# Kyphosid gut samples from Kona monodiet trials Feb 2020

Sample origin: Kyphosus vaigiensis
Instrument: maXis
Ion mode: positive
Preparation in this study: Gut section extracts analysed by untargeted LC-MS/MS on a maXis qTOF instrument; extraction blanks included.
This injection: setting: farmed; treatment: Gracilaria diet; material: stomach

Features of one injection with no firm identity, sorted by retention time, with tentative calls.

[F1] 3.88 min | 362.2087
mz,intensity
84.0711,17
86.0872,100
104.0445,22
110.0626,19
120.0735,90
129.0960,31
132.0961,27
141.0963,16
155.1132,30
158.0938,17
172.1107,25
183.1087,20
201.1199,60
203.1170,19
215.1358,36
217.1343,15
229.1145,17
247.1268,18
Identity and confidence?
Best ion formula, uncertain: C19H28N3O4+. This scan alone may not settle the call. Some main peaks are unassigned, so the spectrum may be mixed.

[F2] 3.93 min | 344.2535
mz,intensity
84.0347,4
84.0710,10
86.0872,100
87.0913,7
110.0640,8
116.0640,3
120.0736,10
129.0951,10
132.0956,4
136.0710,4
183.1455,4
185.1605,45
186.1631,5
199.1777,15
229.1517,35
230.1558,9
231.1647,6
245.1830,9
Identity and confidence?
Best ion formula, uncertain: C17H34N3O4+. This scan alone may not settle the call. Some main peaks are unassigned, so the spectrum may be mixed.

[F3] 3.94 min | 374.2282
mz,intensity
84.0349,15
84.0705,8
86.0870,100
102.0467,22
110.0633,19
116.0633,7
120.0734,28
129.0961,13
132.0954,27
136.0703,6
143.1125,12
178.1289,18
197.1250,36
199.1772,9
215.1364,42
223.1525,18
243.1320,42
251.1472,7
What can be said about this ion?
Ion formula C17H32N3O6+; adduct and structure open. This scan alone may not settle the call. Some main peaks are unassigned, so the spectrum may be mixed.

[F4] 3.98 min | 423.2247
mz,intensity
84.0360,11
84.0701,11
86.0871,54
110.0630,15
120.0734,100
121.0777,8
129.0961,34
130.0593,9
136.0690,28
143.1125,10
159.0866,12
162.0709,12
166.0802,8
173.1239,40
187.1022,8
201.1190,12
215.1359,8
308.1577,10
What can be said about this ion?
Best ion formula, uncertain: C20H31N4O6+. This scan alone may not settle the call. Some main peaks are unassigned, so the spectrum may be mixed.

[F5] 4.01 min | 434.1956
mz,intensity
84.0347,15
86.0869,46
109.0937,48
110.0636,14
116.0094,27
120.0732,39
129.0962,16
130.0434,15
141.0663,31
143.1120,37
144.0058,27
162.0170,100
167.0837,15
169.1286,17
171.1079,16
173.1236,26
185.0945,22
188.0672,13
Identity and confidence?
Ion formula C18H32N3O7S+; adduct and structure open. This scan alone may not settle the call.

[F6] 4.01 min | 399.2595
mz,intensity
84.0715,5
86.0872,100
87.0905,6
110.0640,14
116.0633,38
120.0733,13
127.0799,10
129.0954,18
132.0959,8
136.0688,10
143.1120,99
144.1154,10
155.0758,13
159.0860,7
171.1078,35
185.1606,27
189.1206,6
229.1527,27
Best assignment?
Best ion formula, uncertain: C19H35N4O5+. This scan alone may not settle the call. Some main peaks are unassigned, so the spectrum may be mixed.

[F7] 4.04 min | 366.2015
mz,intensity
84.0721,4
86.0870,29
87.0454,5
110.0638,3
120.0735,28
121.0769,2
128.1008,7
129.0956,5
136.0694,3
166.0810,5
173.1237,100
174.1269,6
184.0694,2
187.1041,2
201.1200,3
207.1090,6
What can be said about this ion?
Best ion formula, uncertain: C18H28N3O5+. This scan alone may not settle the call. Some main peaks are unassigned, so the spectrum may be mixed.

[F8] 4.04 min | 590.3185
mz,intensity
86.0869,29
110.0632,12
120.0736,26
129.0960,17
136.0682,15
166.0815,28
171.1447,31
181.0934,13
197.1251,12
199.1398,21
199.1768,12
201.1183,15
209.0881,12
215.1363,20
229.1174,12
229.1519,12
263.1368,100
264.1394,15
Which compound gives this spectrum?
Best ion formula, uncertain: C29H44N5O8+. Confidence 0.52.
Annotated peaks: 166.0815: C4H12N3O4+; 197.1251: C8H15N5O+•; 229.1174: C10H17N2O4+; 263.1368: C14H19N2O3+
